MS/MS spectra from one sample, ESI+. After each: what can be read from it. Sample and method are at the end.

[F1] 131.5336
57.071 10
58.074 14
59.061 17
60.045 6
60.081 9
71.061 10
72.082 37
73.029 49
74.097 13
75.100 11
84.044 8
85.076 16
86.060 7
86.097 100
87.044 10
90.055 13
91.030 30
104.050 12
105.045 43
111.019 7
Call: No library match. Formula: undetermined. RT = 10.8 min

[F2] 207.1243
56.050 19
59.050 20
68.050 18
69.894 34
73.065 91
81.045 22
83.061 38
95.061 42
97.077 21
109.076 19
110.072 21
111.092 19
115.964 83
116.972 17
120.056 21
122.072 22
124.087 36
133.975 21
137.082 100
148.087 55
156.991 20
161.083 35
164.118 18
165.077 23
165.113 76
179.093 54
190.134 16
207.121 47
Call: Tentative composition C10H15N4O+. A better scan would help confirm this. (p = 0.68). RT = 10.8 min.
Peak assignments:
  56.050 C3H6N+
  59.050 C3H7O+
  68.050 C4H6N+
  73.065 C4H9O+
  81.045 C4H5N2+
  83.061 C4H7N2+
  95.061 C5H7N2+
  97.077 C5H9N2+
  109.076 C6H9N2+ (loss of C4H6N2O)
  110.072 C5H8N3+ (loss of C5H7NO)
  111.092 C6H11N2+ (loss of C4H4N2O)
  120.056 C6H6N3+ (loss of C4H9NO)
  122.072 C6H8N3+ (loss of C4H7NO)
  124.087 C6H10N3+ (loss of C4H5NO)
  137.082 C6H9N4+ (loss of C4H6O)
  148.087 C8H10N3+ (loss of C2H5NO)
  161.083 C8H9N4+ (loss of C2H6O)
  164.118 C9H14N3+ (loss of HNCO)
  165.077 C7H9N4O+ (loss of C3H6)
  165.113 C8H13N4+ (loss of C2H2O)
  179.093 C8H11N4O+ (loss of C2H4)

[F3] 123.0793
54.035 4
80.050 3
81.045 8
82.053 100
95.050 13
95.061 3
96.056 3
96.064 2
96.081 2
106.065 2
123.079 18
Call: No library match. Formula: undetermined. Small ions: 95.050 C6H7O+, 81.045 C4H5N2+. RT = 10.8 min

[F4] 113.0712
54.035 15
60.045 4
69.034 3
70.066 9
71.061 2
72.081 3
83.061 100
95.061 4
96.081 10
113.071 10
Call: C5H9N2O+; most likely C5H8N2O as [M+H]+. No structure assigned. (p = 0.76). RT = 10.8 min.
Peak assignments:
  54.035 C3H4N+ (loss of C2H5NO)
  70.066 C4H8N+ (loss of HNCO)
  83.061 C4H7N2+ (loss of CH2O)
  113.071 C5H9N2O+ precursor

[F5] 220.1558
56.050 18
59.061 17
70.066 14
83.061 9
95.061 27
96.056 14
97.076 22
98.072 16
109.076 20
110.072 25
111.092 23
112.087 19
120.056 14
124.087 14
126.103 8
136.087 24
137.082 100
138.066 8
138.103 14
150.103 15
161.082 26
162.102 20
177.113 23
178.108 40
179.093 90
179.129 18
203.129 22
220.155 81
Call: Tentative composition C11H18N5+. (p = 0.52). RT = 10.8 min.
Peak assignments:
  56.050 C3H6N+
  59.061 C2H7N2+
  70.066 C4H8N+
  83.061 C4H7N2+
  95.061 C5H7N2+
  96.056 C4H6N3+
  97.076 C5H9N2+
  98.072 C4H8N3+
  109.076 C6H9N2+
  110.072 C5H8N3+
  111.092 C6H11N2+
  112.087 C5H10N3+
  120.056 C6H6N3+
  124.087 C6H10N3+ (loss of C5H8N2)
  126.103 C6H12N3+ (loss of C5H6N2)
  136.087 C7H10N3+ (loss of C4H8N2)
  137.082 C6H9N4+ (loss of C5H9N)
  138.103 C7H12N3+ (loss of C4H6N2)
  150.103 C8H12N3+ (loss of C3H6N2)
  161.082 C8H9N4+ (loss of C3H9N)
  162.102 C9H12N3+ (loss of C2H6N2)
  179.129 C9H15N4+ (loss of C2H3N)
  203.129 C11H15N4+ (loss of NH3)
  220.155 C11H18N5+ precursor

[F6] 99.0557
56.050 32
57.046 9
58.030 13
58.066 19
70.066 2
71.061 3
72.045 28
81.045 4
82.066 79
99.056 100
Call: C4H7N2O+; most likely C4H6N2O as [M+H]+. No structure assigned. RT = 10.8 min

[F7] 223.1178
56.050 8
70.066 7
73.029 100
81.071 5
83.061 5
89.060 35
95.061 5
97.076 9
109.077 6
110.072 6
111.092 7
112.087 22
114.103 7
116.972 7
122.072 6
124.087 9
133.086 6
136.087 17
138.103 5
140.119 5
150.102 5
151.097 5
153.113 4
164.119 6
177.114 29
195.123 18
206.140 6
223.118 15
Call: Likely 2-[2-[2-(2-hydroxyethoxy)ethoxy]ethoxy]ethyl formate, O=COCCOCCOCCOCCO (C9H18O6, [M+H]+). (p = 0.75). RT = 10.9 min.
Candidates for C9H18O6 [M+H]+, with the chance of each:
  2-[2-[2-(2-hydroxyethoxy)ethoxy]ethoxy]ethyl formate, O=COCCOCCOCCOCCO: 0.75
  something else: 0.25
Peak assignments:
  73.029 C3H5O2+
  81.071 C6H9+
  89.060 C4H9O2+
  133.086 C6H13O3+ (loss of C3H6O3)
  151.097 C6H15O4+ (loss of C3H4O2)
  195.123 C8H19O5+ (loss of CO)
  223.118 C9H19O6+ precursor

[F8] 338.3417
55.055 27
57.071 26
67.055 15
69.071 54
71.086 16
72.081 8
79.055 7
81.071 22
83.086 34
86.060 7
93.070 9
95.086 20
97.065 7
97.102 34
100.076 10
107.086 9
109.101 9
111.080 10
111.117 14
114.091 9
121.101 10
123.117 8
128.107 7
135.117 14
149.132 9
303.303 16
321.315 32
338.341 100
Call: C22H44NO+; most likely C22H43NO as [M+H]+. No structure assigned. Class: Fatty Acyls. (p = 0.93). RT = 10.9 min.
Peak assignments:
  55.055 C4H7+
  57.071 C4H9+
  67.055 C5H7+
  69.071 C5H9+
  71.086 C5H11+
  72.081 C4H10N+
  79.055 C6H7+
  81.071 C6H9+
  83.086 C6H11+
  86.060 C4H8NO+
  93.070 C7H9+
  95.086 C7H11+
  97.065 C6H9O+
  97.102 C7H13+
  100.076 C5H10NO+
  107.086 C8H11+
  109.101 C8H13+
  111.080 C7H11O+
  111.117 C8H15+
  114.091 C6H12NO+
  121.101 C9H13+
  123.117 C9H15+
  128.107 C7H14NO+
  135.117 C10H15+
  149.132 C11H17+
  321.315 C22H41O+ (loss of NH3)
  338.341 C22H44NO+ precursor

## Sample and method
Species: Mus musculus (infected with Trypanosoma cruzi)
Acquired on: Q Exactive
Preparation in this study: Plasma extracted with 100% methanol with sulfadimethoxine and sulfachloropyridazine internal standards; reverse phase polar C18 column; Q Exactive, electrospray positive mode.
Health: chronic Chagas disease
Latitude and longitude as deposited: 35.19 N, 97.44 W
Material: blood plasma
Extract: methanol (100%)
Method: polar C18, positive mode, Q Exactive
Treatment: untreated
Project: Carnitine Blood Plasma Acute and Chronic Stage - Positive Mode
